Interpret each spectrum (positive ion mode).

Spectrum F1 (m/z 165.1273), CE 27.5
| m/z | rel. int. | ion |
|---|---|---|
| 55.0550 | 12 | C4H7+ |
| 67.0550 | 67 | C5H7+ |
| 69.0706 | 15 | C5H9+ |
| 79.0549 | 46 | C6H7+ |
| 81.0705 | 100 | C6H9+ |
| 91.0547 | 48 | C7H7+ |
| 93.0704 | 42 | C7H9+ |
| 95.0496 | 20 | C6H7O+ |
| 95.0860 | 58 | C7H11+ |
| 105.0702 | 61 | C8H9+ |
| 107.0858 | 22 | C8H11+ |
| 109.0651 | 16 | C7H9O+ |
| 109.1015 | 38 | C8H13+ |
| 119.0191 | 22 |  |
| 119.0857 | 49 | C9H11+ |
| 121.1013 | 42 | C9H13+ |
| 123.0807 | 12 | C8H11O+ |
| 137.0296 | 14 |  |
| 142.0348 | 15 |  |
| 147.0440 | 16 |  |
| 147.1167 | 55 | C11H15+ |
| 165.1274 | 51 | C11H17O+ precursor |
Annotation: C11H17O+; most likely C11H16O as [M+H]+. No structure assigned. Class: Organooxygen compounds.
Chance of each structure for C11H16O [M+H]+: bicyclo[5.3.1]undec-7-en-2-one, O=C1CCCCC2=CCCC1C2, p=10% | none of these, p=90%

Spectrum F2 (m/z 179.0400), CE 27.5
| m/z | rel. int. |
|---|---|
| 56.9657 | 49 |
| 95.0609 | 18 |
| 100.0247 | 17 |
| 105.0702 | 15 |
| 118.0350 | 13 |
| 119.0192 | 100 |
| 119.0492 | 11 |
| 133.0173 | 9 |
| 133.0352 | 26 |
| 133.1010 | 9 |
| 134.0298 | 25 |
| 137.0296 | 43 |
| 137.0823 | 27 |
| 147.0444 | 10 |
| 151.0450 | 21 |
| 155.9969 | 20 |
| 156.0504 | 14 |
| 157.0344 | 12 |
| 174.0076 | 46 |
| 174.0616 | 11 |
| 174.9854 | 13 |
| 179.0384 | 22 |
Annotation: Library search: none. No formula scored well. Losses from the precursor: CO to 151.0450, C2H2O to 137.0296, CH2O2 to 133.0352, C2H4O2 to 119.0192. Small ions: 105.0702 C8H9+.

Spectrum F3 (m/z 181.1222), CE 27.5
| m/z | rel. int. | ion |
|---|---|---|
| 59.0500 | 5 | C3H7O+ |
| 69.0706 | 4 | C5H9+ |
| 79.0549 | 9 | C6H7+ |
| 81.0705 | 10 | C6H9+ |
| 91.0548 | 6 | C7H7+ |
| 93.0704 | 24 | C7H9+ |
| 95.0860 | 19 | C7H11+ |
| 98.9758 | 6 |  |
| 105.0701 | 5 | C8H9+ |
| 107.0859 | 45 | C8H11+ |
| 116.9862 | 7 |  |
| 119.0857 | 5 | C9H11+ |
| 121.0651 | 7 | C8H9O+ |
| 121.1014 | 23 | C9H13+ |
| 123.0808 | 5 | C8H11O+ |
| 125.0597 | 5 | C7H9O2+ |
| 134.9965 | 5 |  |
| 135.1169 | 56 | C10H15+ |
| 139.0753 | 10 | C8H11O2+ |
| 145.1011 | 15 | C11H13+ |
| 163.1117 | 35 | C11H15O+ |
| 181.1223 | 100 | C11H17O2+ precursor |
Annotation: [M+H]+ of C11H16O2, probably Dihydroactinidiolide, CC1(C)CCCC2(C)OC(=O)C=C12. Class: Benzofurans.
Chance of each structure for C11H16O2 [M+H]+: Dihydroactinidiolide, CC1(C)CCCC2(C)OC(=O)C=C12, p=82% | none of these, p=18%

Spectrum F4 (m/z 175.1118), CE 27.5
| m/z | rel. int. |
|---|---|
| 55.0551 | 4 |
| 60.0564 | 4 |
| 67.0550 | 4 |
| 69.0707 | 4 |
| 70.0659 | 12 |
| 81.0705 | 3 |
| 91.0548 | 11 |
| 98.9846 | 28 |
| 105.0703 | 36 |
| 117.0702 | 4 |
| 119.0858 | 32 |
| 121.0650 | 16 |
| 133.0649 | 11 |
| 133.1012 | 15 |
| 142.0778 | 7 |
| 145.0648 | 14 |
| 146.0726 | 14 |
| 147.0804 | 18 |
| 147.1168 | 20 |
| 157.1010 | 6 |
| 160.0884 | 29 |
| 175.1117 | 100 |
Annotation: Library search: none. No formula scored well. Losses from the precursor: CO to 147.1168, C2H4 to 147.0804, C2H2O to 133.1012, C3H6 to 133.0649. Small ions: 157.1010 C12H13+, 147.1168 C11H15+, 133.1012 C10H13+, 121.0650 C8H9O+, 119.0858 C9H11+, 117.0702 C9H9+, 105.0703 C8H9+, 91.0548 C7H7+. Commonly read as 91.0548 (benzyl or tropylium), though other structures fit.

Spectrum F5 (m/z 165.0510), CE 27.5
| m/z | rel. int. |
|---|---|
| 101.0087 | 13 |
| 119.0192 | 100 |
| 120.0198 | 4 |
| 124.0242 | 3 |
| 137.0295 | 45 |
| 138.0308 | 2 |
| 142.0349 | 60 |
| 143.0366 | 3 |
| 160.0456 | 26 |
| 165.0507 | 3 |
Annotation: Reads as magnesium adduct ion (MgC6H9N2O2+).

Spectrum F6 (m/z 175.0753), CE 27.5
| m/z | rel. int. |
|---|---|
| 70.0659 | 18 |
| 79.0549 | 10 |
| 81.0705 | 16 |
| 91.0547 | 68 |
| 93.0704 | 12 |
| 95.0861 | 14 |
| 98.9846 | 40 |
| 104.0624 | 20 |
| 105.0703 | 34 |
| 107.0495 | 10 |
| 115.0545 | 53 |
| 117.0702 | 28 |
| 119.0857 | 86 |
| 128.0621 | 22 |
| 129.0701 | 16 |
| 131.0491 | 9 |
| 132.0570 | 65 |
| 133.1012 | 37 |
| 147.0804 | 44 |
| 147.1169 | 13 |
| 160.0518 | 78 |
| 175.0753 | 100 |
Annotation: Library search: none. No formula scored well. Losses from the precursor: CO to 147.0804, CH2O2 to 129.0701, C2H4O2 to 115.0545. Small ions: 129.0701 C10H9+, 119.0857 C9H11+, 117.0702 C9H9+, 115.0545 C9H7+, 107.0495 C7H7O+, 105.0703 C8H9+, 95.0861 C7H11+, 93.0704 C7H9+, 91.0547 C7H7+. Commonly read as 91.0547 (benzyl or tropylium), though other structures fit.

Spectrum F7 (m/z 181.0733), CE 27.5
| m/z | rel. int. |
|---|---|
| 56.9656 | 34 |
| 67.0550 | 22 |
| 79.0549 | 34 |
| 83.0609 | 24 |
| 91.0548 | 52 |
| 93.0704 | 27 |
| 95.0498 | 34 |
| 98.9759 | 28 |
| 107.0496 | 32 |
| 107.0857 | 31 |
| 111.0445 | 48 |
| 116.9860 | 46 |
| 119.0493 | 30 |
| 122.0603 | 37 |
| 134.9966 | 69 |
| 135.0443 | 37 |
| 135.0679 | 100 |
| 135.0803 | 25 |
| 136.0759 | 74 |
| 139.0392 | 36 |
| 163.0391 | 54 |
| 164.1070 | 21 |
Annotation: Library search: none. No formula scored well. Losses from the precursor: CH2O2 to 135.0679. Small ions: 139.0392 C7H7O3+, 136.0759 C8H10NO+, 135.0803 C9H11O+, 122.0603 C7H8NO+, 111.0445 C6H7O2+, 107.0857 C8H11+, 107.0496 C7H7O+, 91.0548 C7H7+, 83.0609 C4H7N2+. Commonly read as 136.0759 (tyrosine immonium), 91.0548 (benzyl or tropylium), though other structures fit.

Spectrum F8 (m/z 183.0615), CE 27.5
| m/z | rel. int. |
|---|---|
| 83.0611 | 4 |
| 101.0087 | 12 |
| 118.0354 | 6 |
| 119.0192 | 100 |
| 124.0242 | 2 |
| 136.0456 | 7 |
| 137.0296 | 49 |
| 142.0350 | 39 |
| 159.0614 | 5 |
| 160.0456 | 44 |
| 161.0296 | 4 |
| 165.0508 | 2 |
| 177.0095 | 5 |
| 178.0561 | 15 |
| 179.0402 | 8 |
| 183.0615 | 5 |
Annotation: Reads as magnesium adduct ion (MgC6H11N2O3+).

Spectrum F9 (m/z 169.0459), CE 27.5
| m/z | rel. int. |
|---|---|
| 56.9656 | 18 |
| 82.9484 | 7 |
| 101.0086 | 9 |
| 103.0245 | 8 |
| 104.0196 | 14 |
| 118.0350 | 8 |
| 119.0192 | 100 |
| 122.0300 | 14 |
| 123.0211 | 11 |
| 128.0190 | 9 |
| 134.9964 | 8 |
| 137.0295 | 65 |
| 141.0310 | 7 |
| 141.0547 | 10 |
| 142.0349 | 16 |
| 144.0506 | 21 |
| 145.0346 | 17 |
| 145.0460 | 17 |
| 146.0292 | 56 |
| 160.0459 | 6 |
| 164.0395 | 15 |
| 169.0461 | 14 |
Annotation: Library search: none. No formula scored well. Losses from the precursor: HCN to 142.0349.

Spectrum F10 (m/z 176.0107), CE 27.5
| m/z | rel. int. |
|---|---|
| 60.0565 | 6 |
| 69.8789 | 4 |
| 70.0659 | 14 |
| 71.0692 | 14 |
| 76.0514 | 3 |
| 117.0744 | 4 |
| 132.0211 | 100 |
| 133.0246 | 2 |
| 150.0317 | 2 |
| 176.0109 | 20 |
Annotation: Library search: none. Candidate ion formulas, none certain: C5H7NO4P+ (29% of fragment height). Losses from the precursor: CO2 to 132.0211.

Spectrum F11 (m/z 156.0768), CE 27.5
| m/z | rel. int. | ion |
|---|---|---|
| 55.0187 | 5 | C3H3O+ |
| 56.0504 | 2 |  |
| 56.9657 | 8 |  |
| 58.0660 | 2 |  |
| 70.0659 | 15 | C4H8N+ |
| 70.9586 | 4 |  |
| 72.9379 | 4 |  |
| 82.0531 | 3 |  |
| 82.0658 | 15 | C5H8N+ |
| 83.0610 | 13 | C4H7N2+ (*Cc1c[nH]cn1) |
| 86.0607 | 7 | C4H8NO+ |
| 93.0453 | 10 | C5H5N2+ |
| 95.0609 | 8 | C5H7N2+ |
| 98.9758 | 2 |  |
| 110.0716 | 100 | C5H8N3+ histidine immonium |
| 111.0920 | 42 |  |
| 115.0869 | 2 |  |
| 119.0192 | 4 |  |
| 128.0820 | 4 |  |
| 132.9583 | 3 |  |
| 150.9688 | 10 |  |
| 156.0767 | 7 | C6H10N3O2+ precursor |
Annotation: [M+H]+ of C6H9N3O2, probably histidine, NC(Cc1c[nH]cn1)C(=O)O. Class: Carboxylic acids and derivatives.
Chance of each structure for C6H9N3O2 [M+H]+: histidine, NC(Cc1c[nH]cn1)C(=O)O, p=84% | none of these, p=16%

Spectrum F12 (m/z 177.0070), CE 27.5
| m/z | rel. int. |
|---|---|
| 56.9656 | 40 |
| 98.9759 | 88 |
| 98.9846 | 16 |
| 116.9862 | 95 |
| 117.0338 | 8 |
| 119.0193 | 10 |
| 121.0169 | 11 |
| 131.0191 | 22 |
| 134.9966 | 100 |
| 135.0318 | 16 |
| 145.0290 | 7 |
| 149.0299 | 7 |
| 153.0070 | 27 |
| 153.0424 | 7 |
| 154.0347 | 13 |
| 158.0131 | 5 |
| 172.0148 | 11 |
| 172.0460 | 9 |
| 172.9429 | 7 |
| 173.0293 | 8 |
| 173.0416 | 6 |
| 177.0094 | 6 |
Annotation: Reads as calcium adduct ion (CaC4H9O5+).

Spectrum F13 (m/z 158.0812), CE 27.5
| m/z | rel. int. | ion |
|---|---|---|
| 56.9656 | 9 |  |
| 70.0659 | 23 | C4H8N+ |
| 72.0815 | 11 | C4H10N+ |
| 84.0450 | 10 | C4H6NO+ |
| 87.0446 | 18 | C4H7O2+ |
| 94.0657 | 29 | C6H8N+ |
| 95.0736 | 7 |  |
| 96.0449 | 29 | C5H6NO+ |
| 96.0813 | 10 | C6H10N+ |
| 98.0605 | 39 | C5H8NO+ |
| 98.9758 | 15 |  |
| 112.0759 | 12 | C6H10NO+ |
| 114.0553 | 23 | C5H8NO2+ |
| 116.9726 | 14 |  |
| 116.9861 | 22 |  |
| 119.0733 | 13 |  |
| 122.0604 | 9 | C7H8NO+ |
| 132.0808 | 14 |  |
| 134.9966 | 28 |  |
| 140.0706 | 100 | C7H10NO2+ |
| 153.0071 | 8 |  |
| 158.0813 | 25 | C7H12NO3+ precursor |
Annotation: C7H12NO3+; most likely C7H11NO3 as [M+H]+. No structure assigned.

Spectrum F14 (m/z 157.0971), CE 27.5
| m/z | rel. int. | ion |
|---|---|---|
| 56.9656 | 6 |  |
| 70.0659 | 68 | C4H8N+ |
| 97.0764 | 5 | C5H9N2+ |
| 98.0604 | 3 |  |
| 98.9758 | 5 |  |
| 111.0919 | 3 |  |
| 115.0868 | 100 | C5H11N2O+ |
| 116.9725 | 4 |  |
| 116.9860 | 7 |  |
| 130.0651 | 10 |  |
| 134.9965 | 11 |  |
| 139.0863 | 3 |  |
| 150.9688 | 2 |  |
| 151.9710 | 3 |  |
| 153.0067 | 2 |  |
| 157.0966 | 4 | C7H13N2O2+ precursor |
Annotation: C7H13N2O2+; most likely C7H12N2O2 as [M+H]+. No structure assigned.
Chance of each structure: CC(=O)NC1CCCNC1=O as [M+H]+, p=26% | N-(1-formylpyrrolidin-2-yl)acetamide, CC(=O)NC1CCCN1C=O as [M+H]+, p=5% | N-Alpha-Acetyl-Ornithine, CC(=O)NC(CCCN)C(=O)O as [M+H-H2O]+, p=3% | none of these, p=66%

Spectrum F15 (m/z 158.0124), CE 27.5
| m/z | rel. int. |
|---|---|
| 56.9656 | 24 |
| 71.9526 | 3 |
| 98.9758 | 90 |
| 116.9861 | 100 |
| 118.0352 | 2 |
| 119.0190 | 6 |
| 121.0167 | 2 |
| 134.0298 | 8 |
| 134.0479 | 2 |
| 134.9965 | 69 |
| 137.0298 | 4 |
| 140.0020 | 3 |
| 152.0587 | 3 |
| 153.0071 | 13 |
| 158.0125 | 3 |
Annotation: Reads as calcium adduct ion (CaC4H8NO3+).

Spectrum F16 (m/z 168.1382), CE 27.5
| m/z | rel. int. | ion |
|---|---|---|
| 55.0551 | 17 | C4H7+ |
| 67.0550 | 37 | C5H7+ |
| 69.0706 | 9 | C5H9+ |
| 70.0659 | 98 | C4H8N+ |
| 79.0548 | 26 | C6H7+ |
| 81.0705 | 100 | C6H9+ |
| 91.0547 | 96 | C7H7+ |
| 93.0704 | 11 | C7H9+ |
| 95.0497 | 14 | C6H7O+ |
| 95.0860 | 10 | C7H11+ |
| 105.0702 | 15 | C8H9+ |
| 107.0859 | 13 | C8H11+ |
| 109.0287 | 11 |  |
| 109.0651 | 25 | C7H9O+ |
| 109.0763 | 12 |  |
| 111.0924 | 9 |  |
| 122.0967 | 8 | C8H12N+ |
| 123.1170 | 12 | C9H15+ |
| 126.0312 | 10 |  |
| 141.0545 | 23 |  |
| 151.1118 | 21 | C10H15O+ |
| 168.1383 | 92 | C10H18NO+ precursor |
Annotation: C10H18NO+; most likely C10H17NO as [M+H]+. No structure assigned.

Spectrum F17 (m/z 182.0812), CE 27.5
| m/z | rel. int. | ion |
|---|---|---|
| 56.9656 | 35 |  |
| 57.0344 | 18 | C3H5O+ |
| 73.0292 | 15 | C3H5O2+ |
| 85.0290 | 13 | C4H5O2+ |
| 91.0548 | 41 | C7H7+ |
| 95.0497 | 20 | C6H7O+ |
| 97.0288 | 10 | C5H5O2+ |
| 98.9758 | 22 |  |
| 116.9862 | 17 |  |
| 119.0188 | 22 |  |
| 119.0494 | 41 | C8H7O+ |
| 123.0443 | 54 | C7H7O2+ |
| 131.0190 | 38 |  |
| 134.9966 | 12 |  |
| 136.0757 | 100 | C8H10NO+ |
| 147.0438 | 18 | C9H7O2+ |
| 149.0295 | 17 |  |
| 154.0349 | 18 |  |
| 161.0296 | 11 |  |
| 165.0546 | 22 | C9H9O3+ |
| 173.0298 | 12 |  |
| 177.0071 | 12 |  |
Annotation: C9H12NO3+; most likely C9H11NO3 as [M+H]+. No structure assigned.
Chance of each structure for C9H11NO3 [M+H]+: Tyrosine, NC(Cc1ccc(O)cc1)C(=O)O, p=26% | o-Tyrosine, NC(Cc1ccccc1O)C(=O)O, p=5% | 3-Hydroxyphenylalanine, NC(Cc1cccc(O)c1)C(=O)O, p=4% | none of these, p=65%

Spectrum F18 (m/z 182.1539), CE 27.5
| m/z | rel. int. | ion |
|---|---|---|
| 55.0551 | 13 | C4H7+ |
| 58.0296 | 49 | C2H4NO+ |
| 67.0551 | 33 | C5H7+ |
| 69.0707 | 90 | C5H9+ |
| 79.0549 | 9 | C6H7+ |
| 81.0706 | 29 | C6H9+ |
| 83.0862 | 10 | C6H11+ |
| 84.0814 | 13 | C5H10N+ |
| 93.0704 | 16 | C7H9+ |
| 95.0862 | 10 | C7H11+ |
| 105.0703 | 21 | C8H9+ |
| 107.0859 | 24 | C8H11+ |
| 109.1015 | 67 | C8H13+ |
| 114.0916 | 16 | C6H12NO+ |
| 123.1170 | 10 | C9H15+ |
| 126.0915 | 17 | C7H12NO+ |
| 133.1013 | 34 | C10H13+ |
| 135.1169 | 25 | C10H15+ |
| 138.1278 | 32 | C9H16N+ |
| 151.1118 | 12 | C10H15O+ |
| 153.1273 | 14 | C10H17O+ |
| 182.1540 | 100 | C11H20NO+ precursor |
Annotation: C11H20NO+; most likely C11H19NO as [M+H]+. No structure assigned.

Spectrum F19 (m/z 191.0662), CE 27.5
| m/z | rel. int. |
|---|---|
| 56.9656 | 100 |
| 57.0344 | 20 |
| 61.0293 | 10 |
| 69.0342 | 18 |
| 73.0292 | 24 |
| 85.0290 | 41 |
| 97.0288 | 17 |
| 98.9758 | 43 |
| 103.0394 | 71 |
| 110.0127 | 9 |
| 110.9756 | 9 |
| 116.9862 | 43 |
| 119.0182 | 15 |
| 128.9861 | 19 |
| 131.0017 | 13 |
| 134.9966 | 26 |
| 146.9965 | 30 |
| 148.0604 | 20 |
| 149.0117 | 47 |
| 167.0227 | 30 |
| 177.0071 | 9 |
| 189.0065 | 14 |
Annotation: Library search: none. No formula scored well. Losses from the precursor: HNCO to 148.0604. Small ions: 148.0604 C5H10NO4+, 103.0394 C4H7O3+.

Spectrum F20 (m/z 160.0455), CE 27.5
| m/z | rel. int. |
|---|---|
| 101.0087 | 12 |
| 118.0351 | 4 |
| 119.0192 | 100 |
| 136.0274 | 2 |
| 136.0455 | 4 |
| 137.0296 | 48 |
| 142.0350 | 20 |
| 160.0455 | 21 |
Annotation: Reads as magnesium adduct ion (MgC4H10NO4+).

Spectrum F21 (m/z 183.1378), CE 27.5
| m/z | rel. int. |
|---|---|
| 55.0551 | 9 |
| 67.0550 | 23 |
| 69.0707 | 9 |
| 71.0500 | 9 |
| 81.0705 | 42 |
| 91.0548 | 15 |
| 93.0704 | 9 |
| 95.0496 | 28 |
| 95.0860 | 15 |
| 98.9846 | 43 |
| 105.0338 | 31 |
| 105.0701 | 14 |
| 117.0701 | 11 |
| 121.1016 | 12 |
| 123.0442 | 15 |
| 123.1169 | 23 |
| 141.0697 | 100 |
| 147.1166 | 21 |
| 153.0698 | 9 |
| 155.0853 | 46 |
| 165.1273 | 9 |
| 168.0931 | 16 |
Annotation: Ion formula C11H19O2+; adduct and structure open.

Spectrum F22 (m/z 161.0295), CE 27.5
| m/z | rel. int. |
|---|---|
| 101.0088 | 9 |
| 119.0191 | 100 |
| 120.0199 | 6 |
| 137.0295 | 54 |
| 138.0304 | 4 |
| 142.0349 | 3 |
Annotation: Reads as magnesium adduct ion (MgC4H9O5+).

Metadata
Source given for the study: Sesbania cannabina
Acquired on: Q Exactive
Data set: Reference metabolome of Sesbania cannabina, several tissues, redundant spectra removed
